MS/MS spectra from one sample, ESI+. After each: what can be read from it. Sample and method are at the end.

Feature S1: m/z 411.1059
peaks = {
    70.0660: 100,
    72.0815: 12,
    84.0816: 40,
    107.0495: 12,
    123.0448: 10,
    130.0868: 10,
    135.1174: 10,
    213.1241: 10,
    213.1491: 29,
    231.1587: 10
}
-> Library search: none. Formula: undetermined. By mass alone: 135.1174 C10H15+, 107.0495 C7H7O+, 84.0816 C5H10N+, 72.0815 C4H10N+, 70.0660 C4H8N+. RT = 397 s

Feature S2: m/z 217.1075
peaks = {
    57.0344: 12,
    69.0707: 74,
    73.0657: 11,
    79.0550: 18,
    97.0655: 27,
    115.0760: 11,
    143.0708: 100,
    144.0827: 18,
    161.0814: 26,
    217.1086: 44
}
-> Ion C10H17O5+, likely [M+H]+ of C10H16O5; structure open. RT = 399 s

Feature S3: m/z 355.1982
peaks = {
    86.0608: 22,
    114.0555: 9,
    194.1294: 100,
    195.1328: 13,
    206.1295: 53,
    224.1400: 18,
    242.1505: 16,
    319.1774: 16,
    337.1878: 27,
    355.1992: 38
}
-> Fragment formulas: 319.1774 C16H23N4O3+, 242.1505 C11H20N3O3+, 224.1400 C11H18N3O2+, 206.1295 C11H16N3O+, 194.1294 C10H16N3O+, 86.0608 C4H8NO+. Ion C16H27N4O5+, likely [M+H]+ of C16H26N4O5; structure open. RT = 398 s

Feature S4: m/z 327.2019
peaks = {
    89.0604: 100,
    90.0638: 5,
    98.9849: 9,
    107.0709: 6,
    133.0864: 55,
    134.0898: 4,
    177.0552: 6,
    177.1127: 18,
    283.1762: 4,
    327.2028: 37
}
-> Fragment formulas: 133.0864 C6H13O3+, 89.0604 C4H9O2+. [M+H]+ of C14H30O8, probably heptaethylene glycol, OCCOCCOCCOCCOCCOCCOCCO. Class: Organooxygen compounds. RT = 402 s.
Possible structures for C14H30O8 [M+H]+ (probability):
  heptaethylene glycol, OCCOCCOCCOCCOCCOCCOCCO (78%)
  not listed (22%)

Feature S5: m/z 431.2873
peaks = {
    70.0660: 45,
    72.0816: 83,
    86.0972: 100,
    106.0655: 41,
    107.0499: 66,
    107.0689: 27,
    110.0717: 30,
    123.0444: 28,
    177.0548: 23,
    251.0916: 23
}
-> Ion C20H39N4O6+, likely [M+H]+ of C20H38N4O6; structure open. Class: Polypeptides. A better scan would help confirm this. RT = 401 s

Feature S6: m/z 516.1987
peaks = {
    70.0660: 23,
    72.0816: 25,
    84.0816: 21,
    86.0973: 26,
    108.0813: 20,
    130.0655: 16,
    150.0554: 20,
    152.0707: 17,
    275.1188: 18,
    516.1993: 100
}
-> Ion C25H30N3O9+, likely [M+H]+ of C25H29N3O9; structure open. A better scan would help confirm this. RT = 399 s.
Possible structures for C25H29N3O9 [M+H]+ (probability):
  Cc1ncc(COC2OC(CO)C(O)C(O)C2O)c(C2NC(C(=O)O)Cc3c2[nH]c2ccccc32)c1O (in silico) (17%)
  not listed (83%)

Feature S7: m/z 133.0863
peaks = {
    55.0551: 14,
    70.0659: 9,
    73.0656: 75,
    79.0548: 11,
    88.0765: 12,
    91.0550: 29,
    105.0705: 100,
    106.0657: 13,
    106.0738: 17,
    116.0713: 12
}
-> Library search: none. Formula: undetermined. Mass differences fit 3 H2O to 79.0548, C2H4O2 to 73.0656. By mass alone: 88.0765 C4H10NO+, 73.0656 C4H9O+, 70.0659 C4H8N+. RT = 402 s

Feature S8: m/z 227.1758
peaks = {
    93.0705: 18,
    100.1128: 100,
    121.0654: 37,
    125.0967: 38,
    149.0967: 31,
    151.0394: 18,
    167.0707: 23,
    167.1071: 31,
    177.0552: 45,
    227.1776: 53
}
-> Fragments: 125.0967 C8H13O+, 100.1128 C6H14N+. Tentative composition C12H23N2O2+. RT = 401 s

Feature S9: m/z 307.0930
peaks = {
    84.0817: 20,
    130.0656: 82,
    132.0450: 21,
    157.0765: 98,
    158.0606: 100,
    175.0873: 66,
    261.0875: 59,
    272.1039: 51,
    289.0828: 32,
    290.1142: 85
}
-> Ion C14H15N2O6+, likely [M+H]+ of C14H14N2O6; structure open. RT = 402 s

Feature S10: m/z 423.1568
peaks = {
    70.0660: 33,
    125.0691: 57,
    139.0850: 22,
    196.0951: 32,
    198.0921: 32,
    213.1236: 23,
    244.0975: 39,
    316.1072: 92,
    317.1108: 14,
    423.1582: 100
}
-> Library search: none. Formula: undetermined. By mass alone: 70.0660 C4H8N+. RT = 402 s

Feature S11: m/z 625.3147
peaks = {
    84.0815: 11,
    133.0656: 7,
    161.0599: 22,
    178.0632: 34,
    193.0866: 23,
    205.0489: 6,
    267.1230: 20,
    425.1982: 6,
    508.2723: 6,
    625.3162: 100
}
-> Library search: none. Formula: undetermined. By mass alone: 84.0815 C5H10N+. RT = 397 s

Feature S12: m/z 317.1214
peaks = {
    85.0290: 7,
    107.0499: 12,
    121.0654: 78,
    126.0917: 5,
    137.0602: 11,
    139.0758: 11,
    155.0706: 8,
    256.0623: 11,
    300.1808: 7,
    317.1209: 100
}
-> Ion C12H22NaO8+, likely [M+Na]+ of C12H22O8; structure open. Another ion of the same compound would help confirm this. RT = 401 s

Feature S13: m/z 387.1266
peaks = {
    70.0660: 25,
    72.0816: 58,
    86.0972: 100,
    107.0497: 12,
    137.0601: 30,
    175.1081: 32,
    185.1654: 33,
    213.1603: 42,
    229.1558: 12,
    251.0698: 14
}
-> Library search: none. Formula: undetermined. By mass alone: 107.0497 C7H7O+, 86.0972 C5H12N+, 72.0816 C4H10N+, 70.0660 C4H8N+. RT = 400 s

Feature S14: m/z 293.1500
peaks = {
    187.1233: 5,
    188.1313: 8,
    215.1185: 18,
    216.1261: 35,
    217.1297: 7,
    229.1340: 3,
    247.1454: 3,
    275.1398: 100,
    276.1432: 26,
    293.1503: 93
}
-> Main product ions: 275.1398 C15H19N2O3+, 215.1185 C13H15N2O+, 187.1233 C12H15N2+. Ion C15H21N2O4+, likely [M+H]+ of C15H20N2O4; structure open. RT = 401 s

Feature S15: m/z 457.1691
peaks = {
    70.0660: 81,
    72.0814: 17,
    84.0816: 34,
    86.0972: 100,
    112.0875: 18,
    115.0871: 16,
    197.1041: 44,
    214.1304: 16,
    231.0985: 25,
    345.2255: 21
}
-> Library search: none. Formula: undetermined. By mass alone: 112.0875 C5H10N3+, 86.0972 C5H12N+, 84.0816 C5H10N+, 72.0814 C4H10N+, 70.0660 C4H8N+. RT = 400 s

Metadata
Sample origin: Cyrtopodium glutiniferum
Mass spectrometer: Q Exactive Plus
Preparation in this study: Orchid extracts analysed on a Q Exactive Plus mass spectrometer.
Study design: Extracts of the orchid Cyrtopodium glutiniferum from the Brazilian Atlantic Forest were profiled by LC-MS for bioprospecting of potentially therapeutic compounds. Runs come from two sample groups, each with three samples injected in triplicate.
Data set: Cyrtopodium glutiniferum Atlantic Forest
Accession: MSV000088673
